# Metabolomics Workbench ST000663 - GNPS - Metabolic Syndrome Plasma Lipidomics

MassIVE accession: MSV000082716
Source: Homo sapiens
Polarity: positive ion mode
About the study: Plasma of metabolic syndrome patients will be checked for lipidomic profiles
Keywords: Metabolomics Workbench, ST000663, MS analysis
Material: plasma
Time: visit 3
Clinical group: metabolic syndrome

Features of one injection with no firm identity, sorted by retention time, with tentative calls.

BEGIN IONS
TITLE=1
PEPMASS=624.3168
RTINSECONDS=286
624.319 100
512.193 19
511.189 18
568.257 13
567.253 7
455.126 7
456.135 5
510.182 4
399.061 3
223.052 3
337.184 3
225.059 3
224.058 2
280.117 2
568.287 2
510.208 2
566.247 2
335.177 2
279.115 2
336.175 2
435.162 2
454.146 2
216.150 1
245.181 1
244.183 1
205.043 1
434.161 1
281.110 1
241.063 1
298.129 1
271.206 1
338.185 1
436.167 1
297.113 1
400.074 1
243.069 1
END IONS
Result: Mass differences fit C4H8 to 568.257. Tentative formulas, best first: C32H50NO9S+ 0.13.

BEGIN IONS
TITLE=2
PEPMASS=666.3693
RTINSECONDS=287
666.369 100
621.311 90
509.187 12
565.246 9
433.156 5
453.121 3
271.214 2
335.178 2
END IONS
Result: Mass differences fit C2H7N to 621.311. Tentative formulas, best first: C31H56NO14+ 0.18.

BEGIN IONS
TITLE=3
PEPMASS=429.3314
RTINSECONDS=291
429.335 100 precursor
167.071 28 C9H11O3+
165.090 13
151.075 7 C9H11O2+
347.257 6 C22H35O3+ (loss of C6H10)
411.336 5
383.326 4
203.106 4 C13H15O2+
341.017 4
147.069 4
165.053 3
149.141 3
341.036 1
83.085 1 C6H11+
264.947 1
221.105 1
157.103 1
137.063 1
END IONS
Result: Tentative composition C28H45O3+. This scan alone may not settle the call. Confidence 0.72.

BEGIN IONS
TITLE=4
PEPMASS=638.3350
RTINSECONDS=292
621.308 100 C33H51O7P2+ (loss of NH3)
509.184 41 C25H35O7P2+ (loss of C8H19N)
565.247 34 C29H43O7P2+ (loss of C4H11N)
453.122 14 C21H27O7P2+ (loss of C12H27N)
638.336 13 precursor
335.177 10
279.115 8 C15H20O3P+
223.052 7 C11H12O3P+
271.205 6 C19H27O+
397.059 3
215.143 3
END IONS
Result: Tentative composition C33H54NO7P2+. Confidence 0.59.
Chance of each structure for C33H50O7P2 [M+NH4]+: CC(C)(C)c1ccc(OP2OCC3(CO2)COP(=O)(Oc2ccc(C(C)(C)C)cc2C(C)(C)C)OC3)c(C(C)(C)C)c1, p=39%; other, p=61%

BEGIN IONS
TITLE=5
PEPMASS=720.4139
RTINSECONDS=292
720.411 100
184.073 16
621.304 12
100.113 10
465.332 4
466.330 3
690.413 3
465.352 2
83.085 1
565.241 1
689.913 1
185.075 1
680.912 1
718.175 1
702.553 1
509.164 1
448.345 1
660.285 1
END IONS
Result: Small ions: 100.113 C6H14N+, 83.085 C6H11+.

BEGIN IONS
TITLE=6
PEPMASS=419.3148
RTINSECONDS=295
149.023 100 C8H5O3+
419.315 72 precursor
127.148 19 C9H19+
275.165 19 C17H23O3+ (loss of C9H20O)
71.088 18
57.073 13
293.180 12
85.103 10
167.033 7
257.002 7
296.956 4
229.976 4
298.987 3
275.015 3
END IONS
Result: Likely formula C26H42O4 ([M+H]+, ion C26H43O4+). Likely class: Benzene and substituted derivatives. This scan alone may not settle the call. Confidence 0.78.
Chance of each structure for C26H42O4 [M+H]+: Diisononyl phthalate, CC(C)CCCCCCOC(=O)c1ccccc1C(=O)OCCCCCCC(C)C, p=12%; Octyl decyl phthalate, CCCCCCCCCCOC(=O)c1ccccc1C(=O)OCCCCCCCC, p=6%; other, p=82%

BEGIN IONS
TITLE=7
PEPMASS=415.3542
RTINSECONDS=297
415.357 100 precursor
151.075 51 C9H11O2+
177.089 14
303.082 8
163.071 7
256.969 6
219.137 6 C14H19O2+ (loss of C14H28)
135.084 6
191.132 5
149.096 5 C10H13O+
57.072 5
205.125 4
205.116 4
232.913 3
398.234 3
289.223 3
161.097 3 C11H13O+
155.065 3
175.116 3
271.198 2
119.083 2
88.112 2
187.112 2
187.147 2
135.077 1
190.910 1
105.068 1
397.345 1
121.064 1
END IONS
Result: Tentative composition C28H47O2+. Confidence 0.54.
Chance of each structure for C28H46O2 [M+H]+: CC(C)=CCCC(C)CCCC(C)CCCC1(C)CCc2cc(O)c(C)c(C)c2O1, p=11%; CC(C)=CCCC(C)CCCC(C)CCCC1(C)CCc2c(C)c(O)cc(C)c2O1, p=8%; CC(=CCCC(C)CCCC1(C)CCc2cc(O)c(C)c(C)c2O1)CCCC(C)C, p=8%; CC(=CCCC(C)CCCC1(C)CCc2c(C)c(O)cc(C)c2O1)CCCC(C)C, p=8%; CC(=CCCC1(C)CCc2cc(O)c(C)c(C)c2O1)CCCC(C)CCCC(C)C, p=6%; other, p=59%

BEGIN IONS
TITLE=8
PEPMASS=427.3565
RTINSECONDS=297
427.354 100 precursor
165.090 54 C10H13O2+
410.332 22
205.124 9 C13H17O2+
409.333 7
191.106 6 C12H15O2+
163.111 5 C11H15O+
345.276 5
203.103 4
69.072 4
189.090 4 C12H13O2+
137.092 4
177.088 4
149.096 4 C10H13O+
163.072 3
217.118 3
123.115 3
345.300 3
371.284 3
151.075 3 C9H11O2+
301.222 3
219.139 3 C14H19O2+
374.324 3
179.104 2
399.357 2
57.072 2
81.071 2
213.136 2
294.211 2
201.125 2
399.324 2
173.092 2
191.142 2
237.147 2
359.292 2
229.159 2
END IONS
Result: Likely formula C29H46O2 ([M+H]+, ion C29H47O2+). This scan alone may not settle the call. Confidence 0.82.
Chance of each structure for C29H46O2 [M+H]+: CC(C)=CCCC(C)=CCCC(C)CCCC1(C)CCc2c(C)c(O)c(C)c(C)c2O1, p=33%; Cc1c(C)c2c(c(C)c1O)CCC(C)(CCCC(C)CC=CC(C)C=CCC(C)C)O2, p=14%; C=CC(C(C)CCC=C(C)CCCC(C)C)C1(C)CCc2c(C)c(O)c(C)c(C)c2O1, p=6%; other, p=47%

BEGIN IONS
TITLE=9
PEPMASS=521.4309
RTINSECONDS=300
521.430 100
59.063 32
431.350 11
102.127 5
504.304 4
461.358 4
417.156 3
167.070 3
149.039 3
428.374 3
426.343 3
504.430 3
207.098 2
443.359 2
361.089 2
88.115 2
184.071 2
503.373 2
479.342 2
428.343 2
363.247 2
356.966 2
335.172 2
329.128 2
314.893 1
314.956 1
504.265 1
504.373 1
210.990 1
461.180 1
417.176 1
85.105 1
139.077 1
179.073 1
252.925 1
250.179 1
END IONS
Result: Ion formula C31H57N2O4+; adduct and structure open. Another ion of the same compound would help confirm this.

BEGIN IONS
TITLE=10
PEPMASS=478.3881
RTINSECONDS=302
88.113 100 C5H14N+
478.392 51 precursor
88.073 3
371.131 2
END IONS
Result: Tentative composition C29H52NO4+. Confidence 0.84.

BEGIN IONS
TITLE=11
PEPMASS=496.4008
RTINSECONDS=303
420.362 100 C27H48O3+•
419.355 81 C27H47O3+ (loss of C2H7NO2)
317.323 70 C23H41+ (loss of C6H13NO5)
335.331 52 C23H43O+ (loss of C6H11NO4)
479.376 44 C29H51O5+ (loss of NH3)
353.344 33 C23H45O2+ (loss of C6H9NO3)
153.058 28 C11H7N+•
406.243 27
155.070 26 C8H11O3+
184.075 21 C12H10NO+
283.180 17 C15H25NO4+•
121.100 16 C9H13+
461.373 10
433.391 9
353.320 8 C26H41+ (loss of C3H13NO5)
125.065 8
177.095 8
109.100 8
169.051 8
409.909 6
163.150 6
85.102 5 C6H13+
133.109 5
69.072 4
87.047 4
183.061 4
57.071 4
165.168 4
139.150 3
135.114 3
59.064 3
104.110 3
403.356 3
97.067 3
END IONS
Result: Tentative composition C29H54NO5+. This scan alone may not settle the call. Confidence 0.75.

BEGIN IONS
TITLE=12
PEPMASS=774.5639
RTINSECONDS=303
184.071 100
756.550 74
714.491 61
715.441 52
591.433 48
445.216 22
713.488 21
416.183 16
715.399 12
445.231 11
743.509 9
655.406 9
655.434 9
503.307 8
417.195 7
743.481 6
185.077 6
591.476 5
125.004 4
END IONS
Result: Tentative composition C42H81NO9P+.

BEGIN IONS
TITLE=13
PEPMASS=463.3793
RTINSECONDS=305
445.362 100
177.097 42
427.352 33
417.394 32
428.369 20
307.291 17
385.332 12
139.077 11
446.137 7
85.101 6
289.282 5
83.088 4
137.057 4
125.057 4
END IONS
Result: Mass differences fit C6H6 to 385.332. Small ions: 85.101 C6H13+.

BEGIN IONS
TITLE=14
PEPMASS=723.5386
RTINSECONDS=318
723.542 100 precursor
664.467 29 C36H68NNaO6P+ (loss of C3H9N)
540.476 22
500.480 1
518.490 1
721.213 1
END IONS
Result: A weak lead: SM 34:2;O2, C39H77N2O6P, [M+Na]+. Confidence 0.55.

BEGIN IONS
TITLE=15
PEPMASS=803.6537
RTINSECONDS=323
803.663 100 precursor
184.074 29 C5H15NO4P+
413.267 17
786.512 9
785.587 3
350.175 2
568.338 2
219.175 2 C15H23O+
185.077 1
785.649 1 C45H90N2O6P+ (loss of H2O)
741.527 1
702.562 1
220.180 1
768.534 1
550.320 1
772.516 1
429.376 1
743.459 1
741.506 1
723.539 1
125.001 1
701.570 1
END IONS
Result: Tentative composition C45H92N2O7P+. Confidence 0.52.

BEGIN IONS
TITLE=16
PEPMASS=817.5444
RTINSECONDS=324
817.546 100 precursor
219.175 88 C15H23O+
564.344 73 C33H46N3O5+
782.512 31 C48H68N3O6+ (loss of H2O + NH3)
688.397 28 C40H54N3O7+ (loss of C8H19N)
632.333 20 C36H46N3O7+ (loss of C12H27N)
346.177 19 C18H24N3O4+
744.460 17 C44H62N3O7+ (loss of C4H11N)
217.159 16 C15H21O+
260.165 7 C16H22NO2+
163.112 2
179.107 2
576.272 2
508.286 2
END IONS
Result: Likely formula C48H69N3O7 ([M+NH4]+, ion C48H73N4O7+). Likely class: Benzene and substituted derivatives. Confidence 0.74.
Chance of each structure for C48H69N3O7 [M+NH4]+: CC(C)(C)c1cc(Cn2c(=O)n(Cc3cc(C(C)(C)C)c(O)c(C(C)(C)C)c3)c(=O)n(C(O)c3cc(C(C)(C)C)c(O)c(C(C)(C)C)c3)c2=O)cc(C(C)(C)C)c1O (in silico), p=12%; CC(C)(C)c1cc(Cn2c(=O)n(Cc3cc(C(C)(C)C)c(O)c(C(C)(C)C)c3)c(=O)n(Cc3cc(C(C)(C)C)c(O)c(C(C)(C)CO)c3)c2=O)cc(C(C)(C)C)c1O (in silico), p=4%; other, p=84%
